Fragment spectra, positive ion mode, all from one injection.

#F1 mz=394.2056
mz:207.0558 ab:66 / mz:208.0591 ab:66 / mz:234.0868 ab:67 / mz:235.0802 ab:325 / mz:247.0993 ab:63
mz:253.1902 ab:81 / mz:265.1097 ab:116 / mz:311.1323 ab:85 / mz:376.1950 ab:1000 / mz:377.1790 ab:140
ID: Losses from the precursor: NH3 to 377.1790, H2O to 376.1950. No confident formula. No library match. Observed at 5.7 min.

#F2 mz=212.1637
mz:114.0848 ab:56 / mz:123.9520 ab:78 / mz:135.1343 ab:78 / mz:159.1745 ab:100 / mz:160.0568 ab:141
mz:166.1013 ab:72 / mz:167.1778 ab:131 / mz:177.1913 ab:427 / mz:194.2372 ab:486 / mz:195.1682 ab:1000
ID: Tentative composition C12H22NO2+. Some main peaks are unassigned, so the spectrum may be mixed. Observed at 5.0 min.

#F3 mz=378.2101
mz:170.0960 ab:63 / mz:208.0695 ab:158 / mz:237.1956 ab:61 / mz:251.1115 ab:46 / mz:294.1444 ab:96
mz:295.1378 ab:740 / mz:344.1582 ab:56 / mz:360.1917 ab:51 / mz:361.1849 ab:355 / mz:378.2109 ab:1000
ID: Losses from the precursor: NH3 to 361.1849. Low-mass fragments fit 170.0960 C12H12N+. No confident formula. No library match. Observed at 5.9 min.

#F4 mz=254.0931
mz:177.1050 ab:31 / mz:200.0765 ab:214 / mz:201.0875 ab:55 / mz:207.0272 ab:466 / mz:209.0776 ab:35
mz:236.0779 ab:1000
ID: The ion is C13H17ClNO2+. A better scan would help confirm this. Some main peaks are unassigned, so the spectrum may be mixed. Observed at 6.2 min.

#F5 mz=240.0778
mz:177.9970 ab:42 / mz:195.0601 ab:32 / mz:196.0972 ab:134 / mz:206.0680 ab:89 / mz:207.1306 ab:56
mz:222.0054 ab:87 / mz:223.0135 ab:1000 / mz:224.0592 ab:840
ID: The ion is C12H15ClNO2+. A better scan would help confirm this. Some main peaks are unassigned, so the spectrum may be mixed. Observed at 4.1 min.

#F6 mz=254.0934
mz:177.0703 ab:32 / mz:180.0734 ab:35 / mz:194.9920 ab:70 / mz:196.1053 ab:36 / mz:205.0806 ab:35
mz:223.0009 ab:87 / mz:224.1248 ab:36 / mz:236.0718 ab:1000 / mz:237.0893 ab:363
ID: The ion is C13H17ClNO2+. A better scan would help confirm this. Observed at 4.4 min.

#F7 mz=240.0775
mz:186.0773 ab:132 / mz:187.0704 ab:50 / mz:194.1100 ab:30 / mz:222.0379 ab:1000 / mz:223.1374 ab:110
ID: The ion is C12H15ClNO2+. A better scan would help confirm this. Some main peaks are unassigned, so the spectrum may be mixed. Observed at 5.8 min.

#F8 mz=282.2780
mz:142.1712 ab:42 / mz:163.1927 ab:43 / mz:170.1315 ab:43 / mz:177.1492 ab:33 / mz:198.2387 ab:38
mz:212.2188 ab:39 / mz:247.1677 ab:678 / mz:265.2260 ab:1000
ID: Tentative composition C18H36NO+. Some main peaks are unassigned, so the spectrum may be mixed. Observed at 5.3 min.

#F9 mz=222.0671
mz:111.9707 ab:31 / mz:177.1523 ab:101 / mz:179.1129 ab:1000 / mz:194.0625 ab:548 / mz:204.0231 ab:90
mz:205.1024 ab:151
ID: The ion is C12H13ClNO+. A better scan would help confirm this. Some main peaks are unassigned, so the spectrum may be mixed. Observed at 4.0 min.

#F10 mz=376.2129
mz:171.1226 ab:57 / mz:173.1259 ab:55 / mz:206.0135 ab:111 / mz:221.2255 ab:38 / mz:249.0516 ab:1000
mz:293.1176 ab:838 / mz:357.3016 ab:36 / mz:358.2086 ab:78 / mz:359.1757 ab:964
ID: Tentative composition C21H31ClN3O+. A better scan would help confirm this. Observed at 5.7 min.

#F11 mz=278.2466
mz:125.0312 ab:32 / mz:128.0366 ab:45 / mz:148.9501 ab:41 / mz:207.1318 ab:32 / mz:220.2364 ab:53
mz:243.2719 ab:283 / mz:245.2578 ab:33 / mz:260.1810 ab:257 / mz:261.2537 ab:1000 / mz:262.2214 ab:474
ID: The ion is C18H32NO+. A better scan would help confirm this. Some main peaks are unassigned, so the spectrum may be mixed. Observed at 6.2 min.

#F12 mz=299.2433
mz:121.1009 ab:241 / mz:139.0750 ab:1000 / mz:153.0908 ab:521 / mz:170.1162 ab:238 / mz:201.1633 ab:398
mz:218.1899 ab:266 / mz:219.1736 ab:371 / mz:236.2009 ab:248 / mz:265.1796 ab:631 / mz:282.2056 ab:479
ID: No confident formula. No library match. Observed at 4.2 min.

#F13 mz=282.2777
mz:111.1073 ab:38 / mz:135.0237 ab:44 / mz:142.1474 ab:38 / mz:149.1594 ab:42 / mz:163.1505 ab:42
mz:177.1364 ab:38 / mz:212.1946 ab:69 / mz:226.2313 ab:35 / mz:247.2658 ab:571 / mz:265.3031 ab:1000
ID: Tentative composition C18H36NO+. Some main peaks are unassigned, so the spectrum may be mixed. Observed at 6.4 min.

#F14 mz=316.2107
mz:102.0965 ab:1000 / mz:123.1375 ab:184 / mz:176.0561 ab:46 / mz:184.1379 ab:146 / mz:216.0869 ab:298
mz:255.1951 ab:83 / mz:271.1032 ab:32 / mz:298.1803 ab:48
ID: The ion is C16H30NO5+. A better scan would help confirm this. Some main peaks are unassigned, so the spectrum may be mixed. Observed at 4.7 min.

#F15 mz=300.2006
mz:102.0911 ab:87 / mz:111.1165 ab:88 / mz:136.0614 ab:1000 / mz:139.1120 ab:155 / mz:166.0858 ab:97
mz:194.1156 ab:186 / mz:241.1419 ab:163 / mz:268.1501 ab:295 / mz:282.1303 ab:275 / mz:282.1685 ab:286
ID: Low-mass fragments fit 139.1120 C9H15O+, 111.1165 C8H15+, 102.0911 C5H12NO+. No confident formula. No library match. Observed at 3.9 min.

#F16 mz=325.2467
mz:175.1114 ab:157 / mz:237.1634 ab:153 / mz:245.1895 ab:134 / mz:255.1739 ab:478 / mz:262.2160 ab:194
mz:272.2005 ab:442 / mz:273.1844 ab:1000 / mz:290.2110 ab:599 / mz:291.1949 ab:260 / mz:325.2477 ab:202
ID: Tentative composition C18H33N2O3+. This spectrum alone may not be enough to confirm it. Observed at 4.9 min.
Fragment ions: 175.1114 = C12H15O+ (loss of C6H18N2O2); 245.1895 = C17H25O+ (loss of CH8N2O2); 262.2160 = C17H28NO+ (loss of CH5NO2); 272.2005 = C18H26NO+ (loss of 2 H2O + NH3); 290.2110 = C18H28NO2+ (loss of H2O + NH3); 325.2477 = C18H33N2O3+ (precursor)

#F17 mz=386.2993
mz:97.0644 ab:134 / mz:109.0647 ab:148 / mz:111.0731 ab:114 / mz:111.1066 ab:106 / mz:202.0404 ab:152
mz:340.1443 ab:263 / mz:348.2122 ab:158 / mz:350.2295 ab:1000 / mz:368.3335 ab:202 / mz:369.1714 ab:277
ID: Low-mass fragments fit 109.0647 C7H9O+, 97.0644 C6H9O+. No confident formula. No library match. Observed at 5.0 min.

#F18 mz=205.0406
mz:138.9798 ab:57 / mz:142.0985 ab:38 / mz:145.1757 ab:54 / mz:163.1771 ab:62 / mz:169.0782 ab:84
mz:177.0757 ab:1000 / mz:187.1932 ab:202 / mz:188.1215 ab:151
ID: The ion is C12H10ClO+. A better scan would help confirm this. Some main peaks are unassigned, so the spectrum may be mixed. Observed at 4.1 min.

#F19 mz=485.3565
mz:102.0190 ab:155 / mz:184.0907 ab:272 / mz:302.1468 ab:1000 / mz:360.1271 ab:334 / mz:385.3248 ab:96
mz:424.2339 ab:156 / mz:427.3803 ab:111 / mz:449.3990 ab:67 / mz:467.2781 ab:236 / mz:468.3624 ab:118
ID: The ion is C26H49N2O6+. A better scan would help confirm this. Observed at 5.1 min.

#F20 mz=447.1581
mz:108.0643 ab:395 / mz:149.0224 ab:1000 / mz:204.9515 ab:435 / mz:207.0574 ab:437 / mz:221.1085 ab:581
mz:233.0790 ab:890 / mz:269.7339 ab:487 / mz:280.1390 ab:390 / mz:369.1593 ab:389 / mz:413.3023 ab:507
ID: Tentative composition C24H29Cl2N2O2+. This ion alone may not settle the call. Observed at 5.8 min.

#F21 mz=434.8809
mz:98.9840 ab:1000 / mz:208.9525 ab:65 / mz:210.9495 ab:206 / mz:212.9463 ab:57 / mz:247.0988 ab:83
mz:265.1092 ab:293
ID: Likely inorganic or metal-containing ion. Observed at 3.8 min.

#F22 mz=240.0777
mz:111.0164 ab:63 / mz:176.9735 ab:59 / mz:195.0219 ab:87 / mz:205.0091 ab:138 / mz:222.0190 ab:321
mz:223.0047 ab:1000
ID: The ion is C12H15ClNO2+. A better scan would help confirm this. Some main peaks are unassigned, so the spectrum may be mixed. Observed at 4.4 min.

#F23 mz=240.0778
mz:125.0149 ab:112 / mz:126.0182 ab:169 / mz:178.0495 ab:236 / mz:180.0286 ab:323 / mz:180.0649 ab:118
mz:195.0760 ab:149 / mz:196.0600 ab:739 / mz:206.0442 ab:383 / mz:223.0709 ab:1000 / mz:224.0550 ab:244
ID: The ion is C12H15ClNO2+. A better scan would help confirm this. Some main peaks are unassigned, so the spectrum may be mixed. Observed at 4.1 min.

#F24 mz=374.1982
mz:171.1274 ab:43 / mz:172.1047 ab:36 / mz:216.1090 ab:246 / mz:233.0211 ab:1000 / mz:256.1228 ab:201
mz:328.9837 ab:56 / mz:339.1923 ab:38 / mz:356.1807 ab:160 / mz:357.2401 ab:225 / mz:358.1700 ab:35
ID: Tentative composition C21H29ClN3O+. A better scan would help confirm this. Some main peaks are unassigned, so the spectrum may be mixed. Observed at 4.6 min.

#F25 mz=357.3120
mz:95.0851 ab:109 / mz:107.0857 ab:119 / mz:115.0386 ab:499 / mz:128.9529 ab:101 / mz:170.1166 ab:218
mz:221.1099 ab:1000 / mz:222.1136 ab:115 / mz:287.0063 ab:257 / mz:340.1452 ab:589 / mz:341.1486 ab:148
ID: Low-mass fragments fit 115.0386 C5H7O3+, 107.0857 C8H11+, 95.0851 C7H11+. No confident formula. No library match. Observed at 5.3 min.

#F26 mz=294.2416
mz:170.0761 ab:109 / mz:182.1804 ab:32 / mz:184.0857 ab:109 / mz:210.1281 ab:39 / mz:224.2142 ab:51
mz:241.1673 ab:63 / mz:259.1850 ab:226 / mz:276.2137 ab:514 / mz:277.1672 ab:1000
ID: The ion is C18H32NO2+. A better scan would help confirm this. Some main peaks are unassigned, so the spectrum may be mixed. Observed at 4.5 min.

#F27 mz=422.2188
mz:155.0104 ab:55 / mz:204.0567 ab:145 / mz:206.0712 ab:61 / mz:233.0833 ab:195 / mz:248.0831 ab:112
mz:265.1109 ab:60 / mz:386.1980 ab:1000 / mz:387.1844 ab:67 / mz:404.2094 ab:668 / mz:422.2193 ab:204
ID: Losses from the precursor: H2O to 404.2094, 2 H2O to 386.1980. Candidate ion formulas, none certain: C22H33ClN3O3+ (score 0.09, explains 66%). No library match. Observed at 5.1 min.

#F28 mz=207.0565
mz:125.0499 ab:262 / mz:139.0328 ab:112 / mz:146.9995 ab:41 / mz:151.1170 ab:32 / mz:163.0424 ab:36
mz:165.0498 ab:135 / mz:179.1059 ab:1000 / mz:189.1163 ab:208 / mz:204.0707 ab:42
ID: The ion is C12H12ClO+. A better scan would help confirm this. Some main peaks are unassigned, so the spectrum may be mixed. Observed at 5.6 min.

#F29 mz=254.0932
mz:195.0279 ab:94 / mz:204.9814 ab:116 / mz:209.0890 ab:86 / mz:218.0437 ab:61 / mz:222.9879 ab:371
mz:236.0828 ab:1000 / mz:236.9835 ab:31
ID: C13H17ClNO2+; most likely C13H16ClNO2 as [M+H]+. No structure assigned. Likely class: Benzene and substituted derivatives. A better scan would help confirm this. Observed at 4.5 min.
Candidates for C13H16ClNO2 [M+H]+, with the chance of each: Cyclohexanone, 2-(2-chlorophenyl)-6-hydroxy-2-(methylamino), CNC1(c2ccccc2Cl)CCCC(O)C1=O (21%); 4-Hydroxyketamine, CNC1(c2ccccc2Cl)CC(O)CCC1=O (16%); CNC1(c2ccccc2Cl)CCC(O)CC1=O (12%); something else (51%)
Fragment ions: 236.0828 = C13H15ClNO+ (loss of H2O)

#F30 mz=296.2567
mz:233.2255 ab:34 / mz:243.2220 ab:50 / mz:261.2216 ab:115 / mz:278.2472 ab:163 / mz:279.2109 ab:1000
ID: The ion is C18H34NO2+. A better scan would help confirm this. Some main peaks are unassigned, so the spectrum may be mixed. Observed at 6.5 min.

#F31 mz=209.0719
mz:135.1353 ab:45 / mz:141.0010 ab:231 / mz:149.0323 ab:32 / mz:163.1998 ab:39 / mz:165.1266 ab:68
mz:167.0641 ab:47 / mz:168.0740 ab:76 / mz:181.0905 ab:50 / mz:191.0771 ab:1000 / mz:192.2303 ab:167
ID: The ion is C12H14ClO+. A better scan would help confirm this. Some main peaks are unassigned, so the spectrum may be mixed. Observed at 5.3 min.

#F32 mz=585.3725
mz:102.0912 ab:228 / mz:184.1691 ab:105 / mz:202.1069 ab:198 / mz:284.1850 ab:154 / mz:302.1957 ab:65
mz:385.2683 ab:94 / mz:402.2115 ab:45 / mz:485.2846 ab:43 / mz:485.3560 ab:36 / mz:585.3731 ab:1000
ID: C30H53N2O9+; most likely C30H52N2O9 as [M+H]+. No structure assigned. Observed at 4.1 min.
Fragment ions: 102.0912 = C5H12NO+; 184.1691 = C11H22NO+; 202.1069 = C9H16NO4+; 284.1850 = C15H26NO4+; 302.1957 = C15H28NO5+; 385.2683 = C20H37N2O5+; 402.2115 = C19H32NO8+ (loss of C11H21NO); 485.2846 = C24H41N2O8+ (loss of C6H12O); 485.3560 = C26H49N2O6+ (loss of C4H4O3); 585.3731 = C30H53N2O9+ (precursor)

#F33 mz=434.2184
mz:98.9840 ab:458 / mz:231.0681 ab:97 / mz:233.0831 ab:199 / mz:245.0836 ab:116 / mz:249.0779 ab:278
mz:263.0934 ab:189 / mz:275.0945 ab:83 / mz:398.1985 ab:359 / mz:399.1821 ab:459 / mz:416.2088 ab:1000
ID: Losses from the precursor: H2O to 416.2088, H2O + NH3 to 399.1821, 2 H2O to 398.1985. Candidate ion formulas, none certain: C23H33ClN3O3+ (score 0.58, explains 86%). If right, neutral C23H32ClN3O3, [M+H]+. Assuming C23H33ClN3O3+: peaks explained: 416.2088 C23H31ClN3O2+, 399.1821 C23H28ClN2O2+, 398.1985 C23H29ClN3O+, 275.0945 C15H16ClN2O+, 263.0934 C14H16ClN2O+, 249.0779 C13H14ClN2O+, 245.0836 C14H14ClN2+, 233.0831 C13H14ClN2+, 231.0681 C13H12ClN2+, 98.9840 CH4ClO3+. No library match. Observed at 5.5 min.

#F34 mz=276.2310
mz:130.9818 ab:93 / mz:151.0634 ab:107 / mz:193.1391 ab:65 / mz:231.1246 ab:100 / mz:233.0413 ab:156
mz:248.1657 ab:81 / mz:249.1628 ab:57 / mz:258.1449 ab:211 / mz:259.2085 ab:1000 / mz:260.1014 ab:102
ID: The ion is C18H30NO+. A better scan would help confirm this. Observed at 6.3 min.

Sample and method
Organism or sample type: Mus musculus
Mass spectrometer: LTQ Orbitrap Velos
Sample: time: 6 days; extract: MPLEx chloroform/methanol, lipid phase; strain: C57BL/6J; method: LC-MS/MS lipidomics, positive mode, C18 150 mm; material: brain cortex; treatment: mock (PBS)
Study: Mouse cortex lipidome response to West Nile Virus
